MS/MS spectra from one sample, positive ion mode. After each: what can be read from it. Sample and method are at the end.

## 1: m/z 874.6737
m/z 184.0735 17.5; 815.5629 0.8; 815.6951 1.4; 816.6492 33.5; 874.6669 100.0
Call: Ion formula probably C52H93NO7P+. Elutes at 478 s.

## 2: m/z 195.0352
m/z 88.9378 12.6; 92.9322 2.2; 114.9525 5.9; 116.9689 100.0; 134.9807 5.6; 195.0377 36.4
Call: Likely inorganic or metal-containing ion. Elutes at 494 s.

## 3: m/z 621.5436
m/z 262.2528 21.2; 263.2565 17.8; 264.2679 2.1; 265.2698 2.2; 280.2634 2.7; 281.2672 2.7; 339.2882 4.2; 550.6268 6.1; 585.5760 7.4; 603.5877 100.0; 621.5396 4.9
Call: Ion formula probably C39H73O5+. Some main peaks are unassigned, so the spectrum may be mixed. Elutes at 490 s.

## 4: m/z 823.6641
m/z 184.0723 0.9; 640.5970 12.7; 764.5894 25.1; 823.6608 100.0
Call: Ion C46H93N2NaO6P+, likely [M+Na]+ of C46H93N2O6P; structure open. Elutes at 483 s.
Annotated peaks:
764.5894 C43H84NNaO6P+ (C3H9N lost)
823.6608 C46H93N2NaO6P+ (precursor)

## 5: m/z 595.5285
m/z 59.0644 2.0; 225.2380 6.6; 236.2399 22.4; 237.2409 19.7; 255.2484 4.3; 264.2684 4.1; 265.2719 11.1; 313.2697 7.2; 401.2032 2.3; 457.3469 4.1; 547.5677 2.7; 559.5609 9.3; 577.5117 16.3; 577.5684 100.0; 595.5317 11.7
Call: Ion formula probably C37H71O5+. Some main peaks are unassigned, so the spectrum may be mixed. Elutes at 487 s.

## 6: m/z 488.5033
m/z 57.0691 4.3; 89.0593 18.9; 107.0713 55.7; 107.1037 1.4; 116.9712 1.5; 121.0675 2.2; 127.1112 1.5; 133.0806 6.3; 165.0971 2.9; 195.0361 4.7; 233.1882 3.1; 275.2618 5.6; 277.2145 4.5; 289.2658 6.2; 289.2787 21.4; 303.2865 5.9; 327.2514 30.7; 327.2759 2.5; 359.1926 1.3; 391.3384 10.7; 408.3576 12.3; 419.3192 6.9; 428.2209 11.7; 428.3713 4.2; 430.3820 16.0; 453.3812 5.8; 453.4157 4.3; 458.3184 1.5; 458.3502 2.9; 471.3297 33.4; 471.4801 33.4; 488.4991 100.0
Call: Losses from the precursor: NH3 to 471.4801. Small ions: 89.0593 C4H9O2+, 57.0691 C4H9+. Commonly read as 89.0593 (polyethylene glycol unit), though other structures fit. Elutes at 492 s.

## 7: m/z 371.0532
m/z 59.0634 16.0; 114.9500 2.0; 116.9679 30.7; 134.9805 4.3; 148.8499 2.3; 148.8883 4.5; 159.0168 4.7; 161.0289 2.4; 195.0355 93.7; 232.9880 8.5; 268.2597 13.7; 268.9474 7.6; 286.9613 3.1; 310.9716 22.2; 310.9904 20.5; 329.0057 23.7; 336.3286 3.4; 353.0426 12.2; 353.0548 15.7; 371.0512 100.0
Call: Likely metal adduct ion. This scan alone may not settle the call. Elutes at 495 s.

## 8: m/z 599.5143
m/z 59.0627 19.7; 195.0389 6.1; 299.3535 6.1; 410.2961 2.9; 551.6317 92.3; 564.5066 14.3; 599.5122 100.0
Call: Ion formula probably C38H72KO2+. This ion alone may not settle the call. Elutes at 485 s.

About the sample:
Method: positive mode
Run type: pooled QC
Study: Metabolomics Workbench ST000695 - GNPS - Pilot metabolomics study of aromatase inhibitor associated arthralgias
